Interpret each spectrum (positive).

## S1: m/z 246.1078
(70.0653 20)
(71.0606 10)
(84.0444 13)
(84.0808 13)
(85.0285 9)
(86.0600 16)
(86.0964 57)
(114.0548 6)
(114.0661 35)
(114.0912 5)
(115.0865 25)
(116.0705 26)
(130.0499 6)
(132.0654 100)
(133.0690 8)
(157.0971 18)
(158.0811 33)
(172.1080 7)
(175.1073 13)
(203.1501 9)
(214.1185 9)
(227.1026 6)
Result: Ion formula probably C9H16N3O5+. Estimated probability 0.67. It comes off at 21 s.
Peaks:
  70.0653 C4H8N+
  71.0606 C3H7N2+
  84.0444 C4H6NO+
  84.0808 C5H10N+
  85.0285 C4H5O2+
  86.0600 C4H8NO+
  86.0964 C5H12N+
  114.0548 C5H8NO2+
  114.0661 C4H8N3O+
  114.0912 C6H12NO+
  115.0865 C5H11N2O+
  116.0705 C5H10NO2+
  130.0499 C5H8NO3+
  132.0654 C5H10NO3+
  157.0971 C7H13N2O2+ (C2H3NO3 lost)
  158.0811 C7H12NO3+ (C2H4N2O2 lost)
  172.1080 C7H14N3O2+ (C2H2O3 lost)
  175.1073 C7H15N2O3+ (C2HNO2 lost)
Chance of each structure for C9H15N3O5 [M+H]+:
  Asparaginyl-Hydroxyproline, NC(=O)CC(N)C(=O)N1CC(O)CC1C(=O)O: 29%
  5'-Amino-5'deoxy-5,6-dihydrouridine, NCC1OC(N2CCC(O)=NC2=O)C(O)C1O: 4%
  not listed: 67%

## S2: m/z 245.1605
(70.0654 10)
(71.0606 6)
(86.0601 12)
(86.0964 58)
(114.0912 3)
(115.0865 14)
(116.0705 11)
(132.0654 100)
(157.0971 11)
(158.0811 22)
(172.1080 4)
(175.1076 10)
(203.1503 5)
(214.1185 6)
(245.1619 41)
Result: Ion formula probably C10H21N4O3+. Another ion of the same compound would help confirm this. Estimated probability 0.88. It comes off at 22 s.
Peaks:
  70.0654 C4H8N+
  71.0606 C3H7N2+
  86.0601 C4H8NO+
  86.0964 C5H12N+
  115.0865 C5H11N2O+
  116.0705 C5H10NO2+
  132.0654 C5H10NO3+
  157.0971 C7H13N2O2+ (C3H8N2O lost)
  158.0811 C7H12NO3+ (C3H9N3 lost)
  175.1076 C7H15N2O3+ (C3H6N2 lost)
  203.1503 C8H19N4O2+ (C2H2O lost)
  214.1185 C9H16N3O3+ (CH5N lost)
  245.1619 C10H21N4O3+ precursor

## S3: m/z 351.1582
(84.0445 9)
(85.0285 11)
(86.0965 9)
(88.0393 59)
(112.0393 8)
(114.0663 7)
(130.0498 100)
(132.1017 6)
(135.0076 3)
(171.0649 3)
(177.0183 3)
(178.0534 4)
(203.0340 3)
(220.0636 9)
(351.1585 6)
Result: Fragments with one fitting formula: 132.1017 C6H14NO2+, 130.0498 C5H8NO3+, 114.0663 C4H8N3O+, 112.0393 C5H6NO2+, 88.0393 C3H6NO2+, 86.0965 C5H12N+, 85.0285 C4H5O2+, 84.0445 C4H6NO+. It comes off at 23 s.

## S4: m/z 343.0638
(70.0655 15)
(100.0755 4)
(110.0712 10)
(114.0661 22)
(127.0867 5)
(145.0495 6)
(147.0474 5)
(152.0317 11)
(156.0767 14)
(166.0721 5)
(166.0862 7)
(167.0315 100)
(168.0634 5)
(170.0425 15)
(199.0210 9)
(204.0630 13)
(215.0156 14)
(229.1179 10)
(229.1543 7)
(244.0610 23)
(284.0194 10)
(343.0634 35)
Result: Mass differences fit C6H8O6 to 167.0315. Fragments with one fitting formula: 156.0767 C6H10N3O2+, 127.0867 C6H11N2O+, 114.0661 C4H8N3O+, 110.0712 C5H8N3+, 70.0655 C4H8N+. Often a marker: 70.0655 (proline immonium); isomers are possible. It comes off at 23 s.

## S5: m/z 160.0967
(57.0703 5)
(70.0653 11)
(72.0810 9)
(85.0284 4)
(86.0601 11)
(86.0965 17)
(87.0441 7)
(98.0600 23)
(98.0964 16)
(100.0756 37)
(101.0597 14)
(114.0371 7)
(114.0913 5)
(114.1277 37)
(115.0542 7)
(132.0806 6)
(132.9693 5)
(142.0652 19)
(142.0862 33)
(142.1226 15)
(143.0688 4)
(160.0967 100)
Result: Likely formula C7H13NO3 ([M+H]+, ion C7H14NO3+). Estimated probability 0.79. It comes off at 26 s.
Peaks:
  57.0703 C4H9+
  70.0653 C4H8N+ (C3H6O3 lost)
  72.0810 C4H10N+ (C3H4O3 lost)
  85.0284 C4H5O2+ (C3H9NO lost)
  86.0601 C4H8NO+ (C3H6O2 lost)
  86.0965 C5H12N+ (C2H2O3 lost)
  87.0441 C4H7O2+ (C3H7NO lost)
  98.0600 C5H8NO+ (C2H6O2 lost)
  98.0964 C6H12N+ (CH2O3 lost)
  100.0756 C5H10NO+ (C2H4O2 lost)
  101.0597 C5H9O2+ (C2H5NO lost)
  114.0913 C6H12NO+ (CH2O2 lost)
  142.0862 C7H12NO2+ (H2O lost)
  160.0967 C7H14NO3+ precursor

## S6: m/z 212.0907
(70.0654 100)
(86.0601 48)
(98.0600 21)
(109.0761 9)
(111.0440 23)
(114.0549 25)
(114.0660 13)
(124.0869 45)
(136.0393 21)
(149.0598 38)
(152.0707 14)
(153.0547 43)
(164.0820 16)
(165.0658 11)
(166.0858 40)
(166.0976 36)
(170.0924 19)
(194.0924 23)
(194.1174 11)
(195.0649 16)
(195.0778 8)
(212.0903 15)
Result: Ion formula probably C10H14NO4+. Estimated probability 0.56. It comes off at 27 s.
Peaks:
  70.0654 C4H8N+
  86.0601 C4H8NO+
  98.0600 C5H8NO+
  111.0440 C6H7O2+
  114.0549 C5H8NO2+ (C5H6O2 lost)
  136.0393 C7H6NO2+ (C3H8O2 lost)
  149.0598 C9H9O2+ (CH5NO2 lost)
  152.0707 C8H10NO2+ (C2H4O2 lost)
  153.0547 C8H9O3+ (C2H5NO lost)
  166.0858 C9H12NO2+ (CH2O2 lost)
  195.0649 C10H11O4+ (NH3 lost)
  212.0903 C10H14NO4+ precursor

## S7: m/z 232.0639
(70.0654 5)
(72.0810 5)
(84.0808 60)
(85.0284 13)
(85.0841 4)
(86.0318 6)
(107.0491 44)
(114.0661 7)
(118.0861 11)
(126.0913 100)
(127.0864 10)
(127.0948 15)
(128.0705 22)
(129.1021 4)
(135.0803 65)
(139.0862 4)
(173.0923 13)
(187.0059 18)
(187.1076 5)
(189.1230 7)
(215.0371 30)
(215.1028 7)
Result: Ion formula probably C9H14NO4S+. Estimated probability 0.58. It comes off at 28 s.
Peaks:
  70.0654 C4H8N+
  72.0810 C4H10N+
  84.0808 C5H10N+
  85.0284 C4H5O2+
  107.0491 C7H7O+
  118.0861 C5H12NO2+
  126.0913 C7H12NO+
  128.0705 C6H10NO2+
  135.0803 C9H11O+ (H3NO3S lost)
  187.0059 C7H7O4S+ (C2H7N lost)
  215.0371 C9H11O4S+ (NH3 lost)

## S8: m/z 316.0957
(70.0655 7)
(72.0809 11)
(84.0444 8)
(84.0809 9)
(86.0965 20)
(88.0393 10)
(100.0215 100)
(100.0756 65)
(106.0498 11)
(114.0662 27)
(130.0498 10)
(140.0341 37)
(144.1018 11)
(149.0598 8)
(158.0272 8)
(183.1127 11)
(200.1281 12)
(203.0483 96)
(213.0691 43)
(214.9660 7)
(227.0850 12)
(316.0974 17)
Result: Ion formula probably C12H18N3O5S+. Estimated probability 0.78. It comes off at 29 s.
Peaks:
  70.0655 C4H8N+
  72.0809 C4H10N+
  84.0444 C4H6NO+
  84.0809 C5H10N+
  86.0965 C5H12N+
  88.0393 C3H6NO2+
  100.0215 C4H6NS+
  100.0756 C5H10NO+
  106.0498 C3H8NO3+
  114.0662 C4H8N3O+
  130.0498 C5H8NO3+
  140.0341 C6H6NO3+
  144.1018 C7H14NO2+
  149.0598 C9H9O2+
  158.0272 C6H8NO2S+
  183.1127 C9H15N2O2+
  200.1281 C10H18NO3+
  203.0483 C7H11N2O3S+
  213.0691 C9H13N2O2S+
  227.0850 C10H15N2O2S+ (C2H3NO3 lost)
  316.0974 C12H18N3O5S+ precursor

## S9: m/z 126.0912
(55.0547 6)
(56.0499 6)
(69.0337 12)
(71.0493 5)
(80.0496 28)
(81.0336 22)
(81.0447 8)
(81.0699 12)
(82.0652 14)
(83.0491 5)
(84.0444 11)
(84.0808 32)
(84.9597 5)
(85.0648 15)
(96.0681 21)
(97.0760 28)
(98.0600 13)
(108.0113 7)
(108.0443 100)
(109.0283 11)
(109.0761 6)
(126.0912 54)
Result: Ion formula C7H12NO+; adduct and structure open. May be an in-source fragment. It comes off at 32 s.

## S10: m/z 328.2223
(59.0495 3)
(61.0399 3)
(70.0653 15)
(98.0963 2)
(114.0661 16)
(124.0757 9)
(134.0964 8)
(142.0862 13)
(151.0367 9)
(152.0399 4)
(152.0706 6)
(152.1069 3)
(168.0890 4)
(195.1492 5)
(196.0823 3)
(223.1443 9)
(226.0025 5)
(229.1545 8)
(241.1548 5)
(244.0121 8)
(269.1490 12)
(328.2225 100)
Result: Ion formula probably C16H30N3O4+. Estimated probability 0.58. It comes off at 36 s.
Peaks:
  59.0495 C3H7O+
  70.0653 C4H8N+
  98.0963 C6H12N+
  114.0661 C4H8N3O+
  124.0757 C7H10NO+
  134.0964 C9H12N+
  142.0862 C7H12NO2+
  151.0367 C6H5N3O2+•
  152.0706 C8H10NO2+
  152.1069 C9H14NO+
  168.0890 C8H12N2O2+•
  195.1492 C11H19N2O+
  223.1443 C12H19N2O2+
  229.1545 C11H21N2O3+ (C5H9NO lost)
  241.1548 C12H21N2O3+ (C4H9NO lost)
  269.1490 C13H21N2O4+ (C3H9N lost)
  328.2225 C16H30N3O4+ precursor

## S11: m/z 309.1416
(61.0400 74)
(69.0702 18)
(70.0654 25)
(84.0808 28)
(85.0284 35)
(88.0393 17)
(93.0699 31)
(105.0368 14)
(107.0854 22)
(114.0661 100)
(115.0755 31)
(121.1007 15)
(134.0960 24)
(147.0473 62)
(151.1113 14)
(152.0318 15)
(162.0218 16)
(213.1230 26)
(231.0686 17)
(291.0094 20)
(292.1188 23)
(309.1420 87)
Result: Likely formula C13H22N2O5 ([M+Na]+, ion C13H22N2NaO5+). Another ion of the same compound would help confirm this. Estimated probability 0.82. It comes off at 36 s.
Peaks:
  69.0702 C5H9+
  70.0654 C4H8N+
  84.0808 C5H10N+
  85.0284 C4H5O2+
  88.0393 C3H6NO2+
  93.0699 C7H9+
  107.0854 C8H11+
  115.0755 C6H11O2+
  121.1007 C9H13+
  134.0960 C9H12N+
  151.1113 C10H15O+
  152.0318 C5H7NNaO3+
  213.1230 C10H17N2O3+ (C3H5NaO2 lost)
  309.1420 C13H22N2NaO5+ precursor

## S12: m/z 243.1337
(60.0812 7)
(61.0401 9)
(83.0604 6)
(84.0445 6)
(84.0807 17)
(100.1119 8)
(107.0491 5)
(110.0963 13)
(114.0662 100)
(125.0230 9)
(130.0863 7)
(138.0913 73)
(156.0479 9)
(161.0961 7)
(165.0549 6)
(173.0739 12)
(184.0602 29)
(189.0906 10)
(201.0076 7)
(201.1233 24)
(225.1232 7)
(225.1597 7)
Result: Likely formula C11H18N2O4 ([M+H]+, ion C11H19N2O4+). Estimated probability 0.77. It comes off at 38 s.
Peaks:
  60.0812 C3H10N+
  83.0604 C4H7N2+
  84.0445 C4H6NO+
  84.0807 C5H10N+
  100.1119 C6H14N+
  107.0491 C7H7O+
  110.0963 C7H12N+
  125.0230 C6H5O3+
  130.0863 C6H12NO2+
  138.0913 C8H12NO+
  165.0549 C9H9O3+ (C2H10N2O lost)
  184.0602 C8H10NO4+ (C3H9N lost)
  201.1233 C9H17N2O3+ (C2H2O lost)
  225.1232 C11H17N2O3+ (H2O lost)
Chance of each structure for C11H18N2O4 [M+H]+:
  Naepl, CC(=O)NC(CCCCNC=CC=O)C(=O)O: 43%
  not listed: 57%

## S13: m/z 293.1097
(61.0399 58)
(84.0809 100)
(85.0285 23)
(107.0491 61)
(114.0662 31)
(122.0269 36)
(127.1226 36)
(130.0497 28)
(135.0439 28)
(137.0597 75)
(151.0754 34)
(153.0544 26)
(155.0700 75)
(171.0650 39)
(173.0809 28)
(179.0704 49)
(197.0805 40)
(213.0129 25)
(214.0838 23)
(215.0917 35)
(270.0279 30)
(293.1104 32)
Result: Fragments with one fitting formula: 155.0700 C8H11O3+, 153.0544 C8H9O3+, 130.0497 C5H8NO3+, 127.1226 C7H15N2+, 114.0662 C4H8N3O+, 107.0491 C7H7O+, 85.0285 C4H5O2+, 84.0809 C5H10N+. Often a marker: 84.0809 (lysine or pipecolate immonium); isomers are possible. It comes off at 38 s.

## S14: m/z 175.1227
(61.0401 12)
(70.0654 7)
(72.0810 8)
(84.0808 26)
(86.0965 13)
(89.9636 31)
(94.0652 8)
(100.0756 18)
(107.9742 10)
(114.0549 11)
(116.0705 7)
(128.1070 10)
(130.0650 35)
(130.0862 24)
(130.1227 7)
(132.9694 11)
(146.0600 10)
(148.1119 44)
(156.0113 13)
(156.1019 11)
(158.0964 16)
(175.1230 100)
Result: Ion formula C11H15N2+; adduct and structure open. May be an in-source fragment. It comes off at 40 s.

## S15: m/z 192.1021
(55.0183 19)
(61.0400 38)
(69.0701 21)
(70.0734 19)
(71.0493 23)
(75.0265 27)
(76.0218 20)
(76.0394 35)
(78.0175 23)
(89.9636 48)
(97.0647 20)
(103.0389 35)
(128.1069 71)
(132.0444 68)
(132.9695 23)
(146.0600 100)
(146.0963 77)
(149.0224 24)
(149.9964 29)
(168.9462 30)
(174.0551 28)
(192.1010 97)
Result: Ion formula probably C11H14NO2+. It comes off at 41 s.

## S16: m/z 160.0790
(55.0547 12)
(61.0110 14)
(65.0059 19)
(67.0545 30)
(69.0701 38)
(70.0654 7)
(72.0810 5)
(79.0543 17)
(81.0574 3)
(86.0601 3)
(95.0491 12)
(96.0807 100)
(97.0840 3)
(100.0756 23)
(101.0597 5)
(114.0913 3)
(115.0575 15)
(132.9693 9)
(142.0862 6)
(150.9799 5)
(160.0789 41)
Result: Tentatively 6-methylsulfinylhexanenitrile, C[S+]([O-])CCCCCC#N (C7H13NOS, [M+H]+). Estimated probability 0.56. It comes off at 42 s.
Peaks:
  55.0547 C4H7+
  61.0110 C2H5S+ (C5H9NO lost)
  65.0059 CH5OS+ (C6H9N lost)
  67.0545 C5H7+ (C2H7NOS lost)
  69.0701 C5H9+ (C2H5NOS lost)
  70.0654 C4H8N+ (C3H6OS lost)
  72.0810 C4H10N+ (C3H4OS lost)
  79.0543 C6H7+ (CH7NOS lost)
  95.0491 C6H7O+ (CH7NS lost)
  96.0807 C6H10N+ (CH4OS lost)
  100.0756 C5H10NO+ (C2H4S lost)
  115.0575 C6H11S+ (CH3NO lost)
  160.0789 C7H14NOS+ precursor
Chance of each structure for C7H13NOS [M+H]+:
  6-methylsulfinylhexanenitrile, C[S+]([O-])CCCCCC#N: 56%
  6-(methylthio)hexanenitrile oxide, CSCCCCCC#[N+][O-]: 9%
  not listed: 35%

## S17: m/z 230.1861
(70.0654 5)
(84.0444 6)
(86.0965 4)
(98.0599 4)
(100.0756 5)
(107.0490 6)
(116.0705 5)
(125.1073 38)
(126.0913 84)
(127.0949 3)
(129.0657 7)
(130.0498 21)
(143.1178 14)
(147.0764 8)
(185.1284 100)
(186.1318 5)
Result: Ion formula probably C11H24N3O2+. Estimated probability 0.81. It comes off at 42 s.
Peaks:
  70.0654 C4H8N+
  84.0444 C4H6NO+
  86.0965 C5H12N+
  100.0756 C5H10NO+
  107.0490 C7H7O+
  116.0705 C5H10NO2+
  125.1073 C7H13N2+
  126.0913 C7H12NO+
  129.0657 C5H9N2O2+
  143.1178 C7H15N2O+ (C4H9NO lost)
  185.1284 C9H17N2O2+ (C2H7N lost)

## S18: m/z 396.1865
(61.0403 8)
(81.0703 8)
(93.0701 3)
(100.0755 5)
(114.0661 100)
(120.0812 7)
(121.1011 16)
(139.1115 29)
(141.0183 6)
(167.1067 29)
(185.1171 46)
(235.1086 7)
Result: Likely formula C16H26O10 ([M+NH4]+, ion C16H30NO10+). Estimated probability 0.83. It comes off at 44 s.
Peaks:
  81.0703 C6H9+
  121.1011 C9H13+
  139.1115 C9H15O+
  141.0183 C6H5O4+
  167.1067 C10H15O2+
  185.1171 C10H17O3+

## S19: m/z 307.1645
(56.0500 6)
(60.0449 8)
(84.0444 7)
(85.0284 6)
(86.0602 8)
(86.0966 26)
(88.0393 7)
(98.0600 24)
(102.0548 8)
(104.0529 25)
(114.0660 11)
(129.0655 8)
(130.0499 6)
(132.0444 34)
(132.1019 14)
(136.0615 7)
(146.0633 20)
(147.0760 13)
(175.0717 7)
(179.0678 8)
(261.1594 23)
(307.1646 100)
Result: Ion formula probably C16H23N2O4+. A better scan would help confirm this. Estimated probability 0.73. It comes off at 45 s.
Peaks:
  56.0500 C3H6N+
  60.0449 C2H6NO+
  84.0444 C4H6NO+
  85.0284 C4H5O2+
  86.0602 C4H8NO+
  86.0966 C5H12N+
  88.0393 C3H6NO2+
  98.0600 C5H8NO+
  102.0548 C4H8NO2+
  129.0655 C5H9N2O2+
  130.0499 C5H8NO3+
  132.0444 C8H6NO+
  132.1019 C6H14NO2+
  147.0760 C5H11N2O3+
  175.0717 C6H11N2O4+
  261.1594 C15H21N2O2+ (CH2O2 lost)
  307.1646 C16H23N2O4+ precursor

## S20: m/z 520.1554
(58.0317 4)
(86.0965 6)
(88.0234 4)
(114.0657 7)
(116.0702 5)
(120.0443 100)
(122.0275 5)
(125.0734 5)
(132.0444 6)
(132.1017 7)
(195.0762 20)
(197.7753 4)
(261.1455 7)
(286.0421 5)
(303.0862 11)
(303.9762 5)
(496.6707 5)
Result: Fragments with one fitting formula: 132.1017 C6H14NO2+, 116.0702 C5H10NO2+, 114.0657 C4H8N3O+, 86.0965 C5H12N+. Ranked ion formulas (unconfirmed): C23H26N3O11+ 0.25. It comes off at 45 s.

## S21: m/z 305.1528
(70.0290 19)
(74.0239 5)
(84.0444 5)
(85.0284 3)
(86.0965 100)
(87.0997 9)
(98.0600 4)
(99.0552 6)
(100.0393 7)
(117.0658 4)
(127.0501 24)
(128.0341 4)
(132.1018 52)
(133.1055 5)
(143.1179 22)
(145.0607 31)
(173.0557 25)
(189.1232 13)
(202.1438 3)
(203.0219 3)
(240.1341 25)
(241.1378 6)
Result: Fragments with one fitting formula: 173.0557 C6H9N2O4+, 145.0607 C5H9N2O3+, 143.1179 C7H15N2O+, 132.1018 C6H14NO2+, 127.0501 C5H7N2O2+, 100.0393 C4H6NO2+, 99.0552 C4H7N2O+, 86.0965 C5H12N+, 84.0444 C4H6NO+, 70.0290 C3H4NO+. Often a marker: 86.0965 (leucine or isoleucine immonium); isomers are possible. Ranked ion formulas (unconfirmed): C13H25N2O4S+ 0.34. It comes off at 47 s.

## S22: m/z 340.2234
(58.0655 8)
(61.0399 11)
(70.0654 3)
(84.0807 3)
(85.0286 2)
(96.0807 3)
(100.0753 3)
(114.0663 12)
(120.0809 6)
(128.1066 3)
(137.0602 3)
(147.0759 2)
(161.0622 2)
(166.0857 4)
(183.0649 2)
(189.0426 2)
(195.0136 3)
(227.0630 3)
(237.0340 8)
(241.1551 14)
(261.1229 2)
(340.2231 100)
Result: Fragments with one fitting formula: 147.0759 C5H11N2O3+, 137.0602 C8H9O2+, 120.0809 C8H10N+, 114.0663 C4H8N3O+, 96.0807 C6H10N+, 85.0286 C4H5O2+, 84.0807 C5H10N+, 70.0654 C4H8N+, 58.0655 C3H8N+. Often a marker: 120.0809 (phenylalanine immonium), 84.0807 (lysine or pipecolate immonium), 70.0654 (proline immonium); isomers are possible. It comes off at 47 s.

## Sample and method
Species: Homo sapiens
Mass spectrometer: Q Exactive
Material: urine
Method: C18 RP-UHPLC, positive mode, Q Exactive
Clinical group: no diabetes, overweight
Dataset: IIN - Seed Urine Data
Tags: Urine, Diabetes, Human
Repository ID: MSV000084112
